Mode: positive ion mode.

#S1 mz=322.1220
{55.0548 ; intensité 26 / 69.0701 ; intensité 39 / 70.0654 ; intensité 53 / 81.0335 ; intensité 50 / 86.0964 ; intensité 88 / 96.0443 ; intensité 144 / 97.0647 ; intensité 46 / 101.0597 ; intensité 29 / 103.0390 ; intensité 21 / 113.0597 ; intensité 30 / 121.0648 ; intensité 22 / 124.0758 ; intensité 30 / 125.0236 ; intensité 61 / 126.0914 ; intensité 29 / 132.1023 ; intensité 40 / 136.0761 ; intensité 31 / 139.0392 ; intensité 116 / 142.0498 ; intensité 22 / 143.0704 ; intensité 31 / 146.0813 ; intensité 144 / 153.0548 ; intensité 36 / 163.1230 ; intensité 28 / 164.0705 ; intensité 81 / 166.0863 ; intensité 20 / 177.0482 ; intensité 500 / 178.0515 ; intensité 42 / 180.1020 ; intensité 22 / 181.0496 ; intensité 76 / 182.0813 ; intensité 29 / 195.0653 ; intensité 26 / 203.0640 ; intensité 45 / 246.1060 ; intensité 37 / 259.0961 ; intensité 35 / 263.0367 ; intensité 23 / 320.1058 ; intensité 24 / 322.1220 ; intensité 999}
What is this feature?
Ion C15H20N3O3S+, likely [M+H]+ of C15H19N3O3S; structure open. Likely class: Diazinanes. This scan alone may not settle the call. Confidence 0.91. Retention time: 168 s.
Possible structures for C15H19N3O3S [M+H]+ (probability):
O=C(O)COCCN1CCN(c2nsc3ccccc23)CC1 (in silico) 0.20
none of these 0.80
Peaks:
m/z 55.0548 C4H7+
m/z 69.0701 C5H9+
m/z 70.0654 C4H8N+
m/z 81.0335 C5H5O+
m/z 86.0964 C5H12N+
m/z 96.0443 C5H6NO+
m/z 97.0647 C6H9O+
m/z 101.0597 C5H9O2+
m/z 103.0390 C4H7O3+
m/z 113.0597 C6H9O2+
m/z 121.0648 C8H9O+
m/z 124.0758 C7H10NO+
m/z 125.0236 C6H5O3+
m/z 126.0914 C7H12NO+
m/z 132.1023 C6H14NO2+
m/z 136.0761 C8H10NO+
m/z 139.0392 C7H7O3+
m/z 142.0498 C6H8NO3+
m/z 143.0704 C7H11O3+
m/z 146.0813 C6H12NO3+
m/z 153.0548 C8H9O3+
m/z 163.1230 C10H15N2+
m/z 164.0705 C9H10NO2+
m/z 166.0863 C9H12NO2+
m/z 177.0482 C9H9N2S+
m/z 180.1020 C10H14NO2+
m/z 182.0813 C9H12NO3+
m/z 203.0640 C11H11N2S+
m/z 246.1060 C13H16N3S+
m/z 322.1220 C15H20N3O3S+ precursor

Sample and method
Source: Homo sapiens
Instrument: Q Exactive
Preparation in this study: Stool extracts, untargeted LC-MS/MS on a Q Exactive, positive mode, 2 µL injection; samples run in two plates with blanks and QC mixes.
Material: stool
Clinical group: schizophrenia
Method: positive mode, Q Exactive
Title: Schizophrenia and aging study
Tags: Metabolomics, Stool, LC/MS
